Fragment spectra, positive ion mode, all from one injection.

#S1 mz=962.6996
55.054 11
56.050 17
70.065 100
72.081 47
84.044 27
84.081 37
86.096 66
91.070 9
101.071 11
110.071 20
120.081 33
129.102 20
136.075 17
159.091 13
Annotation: Small ions: 159.091 C10H11N2+, 136.075 C8H10NO+, 129.102 C6H13N2O+, 120.081 C8H10N+, 110.071 C5H8N3+, 101.071 C4H9N2O+, 86.096 C5H12N+, 84.081 C5H10N+, 84.044 C4H6NO+, 72.081 C4H10N+, 70.065 C4H8N+, 56.050 C3H6N+, 55.054 C4H7+. It comes off at 325 s.

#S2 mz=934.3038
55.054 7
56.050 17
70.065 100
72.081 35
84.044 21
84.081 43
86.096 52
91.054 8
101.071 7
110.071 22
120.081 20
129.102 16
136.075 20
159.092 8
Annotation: Small ions: 159.092 C10H11N2+, 129.102 C6H13N2O+, 120.081 C8H10N+, 110.071 C5H8N3+, 101.071 C4H9N2O+, 91.054 C7H7+, 86.096 C5H12N+, 84.081 C5H10N+, 84.044 C4H6NO+, 72.081 C4H10N+, 70.065 C4H8N+, 56.050 C3H6N+, 55.054 C4H7+. It comes off at 325 s.

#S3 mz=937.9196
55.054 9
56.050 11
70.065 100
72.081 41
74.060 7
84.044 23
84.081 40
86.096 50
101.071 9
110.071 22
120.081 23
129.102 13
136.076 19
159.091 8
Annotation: Small ions: 159.091 C10H11N2+, 136.076 C8H10NO+, 129.102 C6H13N2O+, 120.081 C8H10N+, 110.071 C5H8N3+, 101.071 C4H9N2O+, 86.096 C5H12N+, 84.081 C5H10N+, 84.044 C4H6NO+, 74.060 C3H8NO+, 72.081 C4H10N+, 70.065 C4H8N+, 56.050 C3H6N+, 55.054 C4H7+. It comes off at 325 s.

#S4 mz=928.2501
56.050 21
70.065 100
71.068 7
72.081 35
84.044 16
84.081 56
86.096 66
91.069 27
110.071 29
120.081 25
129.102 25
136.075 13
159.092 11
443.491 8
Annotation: Small ions: 159.092 C10H11N2+, 136.075 C8H10NO+, 129.102 C6H13N2O+, 120.081 C8H10N+, 110.071 C5H8N3+, 86.096 C5H12N+, 84.081 C5H10N+, 84.044 C4H6NO+, 72.081 C4H10N+, 70.065 C4H8N+, 56.050 C3H6N+. It comes off at 326 s.

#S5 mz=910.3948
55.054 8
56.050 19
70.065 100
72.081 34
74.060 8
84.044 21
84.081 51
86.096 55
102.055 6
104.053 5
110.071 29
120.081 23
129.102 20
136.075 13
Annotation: Small ions: 136.075 C8H10NO+, 129.102 C6H13N2O+, 120.081 C8H10N+, 110.071 C5H8N3+, 102.055 C4H8NO2+, 86.096 C5H12N+, 84.081 C5H10N+, 84.044 C4H6NO+, 74.060 C3H8NO+, 72.081 C4H10N+, 70.065 C4H8N+, 56.050 C3H6N+, 55.054 C4H7+. It comes off at 327 s.

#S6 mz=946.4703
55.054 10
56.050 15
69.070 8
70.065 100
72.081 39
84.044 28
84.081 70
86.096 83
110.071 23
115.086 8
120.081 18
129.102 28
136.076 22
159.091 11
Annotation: Small ions: 159.091 C10H11N2+, 136.076 C8H10NO+, 129.102 C6H13N2O+, 120.081 C8H10N+, 115.086 C5H11N2O+, 110.071 C5H8N3+, 86.096 C5H12N+, 84.081 C5H10N+, 84.044 C4H6NO+, 72.081 C4H10N+, 70.065 C4H8N+, 69.070 C5H9+, 56.050 C3H6N+, 55.054 C4H7+. It comes off at 328 s.

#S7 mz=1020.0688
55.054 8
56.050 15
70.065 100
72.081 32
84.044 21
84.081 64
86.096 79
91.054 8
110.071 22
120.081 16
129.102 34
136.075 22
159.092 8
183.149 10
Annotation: Small ions: 159.092 C10H11N2+, 136.075 C8H10NO+, 129.102 C6H13N2O+, 120.081 C8H10N+, 110.071 C5H8N3+, 91.054 C7H7+, 86.096 C5H12N+, 84.081 C5H10N+, 84.044 C4H6NO+, 72.081 C4H10N+, 70.065 C4H8N+, 56.050 C3H6N+, 55.054 C4H7+. It comes off at 329 s.

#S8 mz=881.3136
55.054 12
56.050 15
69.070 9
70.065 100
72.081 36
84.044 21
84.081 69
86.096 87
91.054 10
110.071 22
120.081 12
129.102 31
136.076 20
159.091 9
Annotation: Small ions: 159.091 C10H11N2+, 136.076 C8H10NO+, 129.102 C6H13N2O+, 120.081 C8H10N+, 110.071 C5H8N3+, 91.054 C7H7+, 86.096 C5H12N+, 84.081 C5H10N+, 84.044 C4H6NO+, 72.081 C4H10N+, 70.065 C4H8N+, 69.070 C5H9+, 56.050 C3H6N+, 55.054 C4H7+. It comes off at 329 s.

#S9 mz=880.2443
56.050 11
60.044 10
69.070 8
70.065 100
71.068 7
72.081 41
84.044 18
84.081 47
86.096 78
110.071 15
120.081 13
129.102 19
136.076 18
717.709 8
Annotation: Small ions: 136.076 C8H10NO+, 129.102 C6H13N2O+, 120.081 C8H10N+, 110.071 C5H8N3+, 86.096 C5H12N+, 84.081 C5H10N+, 84.044 C4H6NO+, 72.081 C4H10N+, 70.065 C4H8N+, 69.070 C5H9+, 60.044 C2H6NO+, 56.050 C3H6N+. It comes off at 330 s.

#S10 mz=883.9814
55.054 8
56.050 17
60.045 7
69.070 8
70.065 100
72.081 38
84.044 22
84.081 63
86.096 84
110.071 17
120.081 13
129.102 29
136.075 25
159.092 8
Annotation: Small ions: 159.092 C10H11N2+, 136.075 C8H10NO+, 129.102 C6H13N2O+, 120.081 C8H10N+, 110.071 C5H8N3+, 86.096 C5H12N+, 84.081 C5H10N+, 84.044 C4H6NO+, 72.081 C4H10N+, 70.065 C4H8N+, 69.070 C5H9+, 60.045 C2H6NO+, 56.050 C3H6N+, 55.054 C4H7+. It comes off at 331 s.

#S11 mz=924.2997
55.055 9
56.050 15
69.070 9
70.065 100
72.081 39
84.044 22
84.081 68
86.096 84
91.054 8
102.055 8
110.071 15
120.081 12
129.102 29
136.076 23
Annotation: Small ions: 136.076 C8H10NO+, 129.102 C6H13N2O+, 120.081 C8H10N+, 110.071 C5H8N3+, 102.055 C4H8NO2+, 91.054 C7H7+, 86.096 C5H12N+, 84.081 C5H10N+, 84.044 C4H6NO+, 72.081 C4H10N+, 70.065 C4H8N+, 69.070 C5H9+, 56.050 C3H6N+, 55.055 C4H7+. It comes off at 333 s.

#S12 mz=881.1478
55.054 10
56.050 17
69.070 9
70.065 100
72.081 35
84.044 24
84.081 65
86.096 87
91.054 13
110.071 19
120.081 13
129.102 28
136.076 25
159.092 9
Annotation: Small ions: 159.092 C10H11N2+, 136.076 C8H10NO+, 129.102 C6H13N2O+, 120.081 C8H10N+, 110.071 C5H8N3+, 91.054 C7H7+, 86.096 C5H12N+, 84.081 C5H10N+, 84.044 C4H6NO+, 72.081 C4H10N+, 70.065 C4H8N+, 69.070 C5H9+, 56.050 C3H6N+, 55.054 C4H7+. It comes off at 333 s.

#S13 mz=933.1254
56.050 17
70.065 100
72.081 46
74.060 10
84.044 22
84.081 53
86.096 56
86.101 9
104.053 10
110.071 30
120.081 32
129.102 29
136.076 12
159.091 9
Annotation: Small ions: 159.091 C10H11N2+, 136.076 C8H10NO+, 129.102 C6H13N2O+, 120.081 C8H10N+, 86.096 C5H12N+, 84.081 C5H10N+, 84.044 C4H6NO+, 74.060 C3H8NO+, 72.081 C4H10N+, 70.065 C4H8N+, 56.050 C3H6N+. It comes off at 334 s.

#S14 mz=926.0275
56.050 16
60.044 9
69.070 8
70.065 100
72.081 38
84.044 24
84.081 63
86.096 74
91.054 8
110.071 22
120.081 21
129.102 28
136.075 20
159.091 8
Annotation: Small ions: 159.091 C10H11N2+, 136.075 C8H10NO+, 129.102 C6H13N2O+, 120.081 C8H10N+, 110.071 C5H8N3+, 91.054 C7H7+, 86.096 C5H12N+, 84.081 C5H10N+, 84.044 C4H6NO+, 72.081 C4H10N+, 70.065 C4H8N+, 69.070 C5H9+, 60.044 C2H6NO+, 56.050 C3H6N+. It comes off at 334 s.

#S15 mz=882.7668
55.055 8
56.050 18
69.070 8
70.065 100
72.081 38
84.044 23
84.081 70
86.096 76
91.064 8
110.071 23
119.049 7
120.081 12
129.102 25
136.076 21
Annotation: Small ions: 136.076 C8H10NO+, 129.102 C6H13N2O+, 120.081 C8H10N+, 86.096 C5H12N+, 84.081 C5H10N+, 84.044 C4H6NO+, 72.081 C4H10N+, 70.065 C4H8N+, 69.070 C5H9+, 56.050 C3H6N+, 55.055 C4H7+. It comes off at 336 s.

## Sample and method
Source: Mus musculus
MS platform: Q Exactive
Study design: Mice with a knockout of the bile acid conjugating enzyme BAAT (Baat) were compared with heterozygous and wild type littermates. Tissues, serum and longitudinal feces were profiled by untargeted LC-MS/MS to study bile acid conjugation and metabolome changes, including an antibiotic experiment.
Sample: extract: 70% methanol; genotype: wild type; material: kidney
Dataset: BAAT knockout mouse metabolome
Accession: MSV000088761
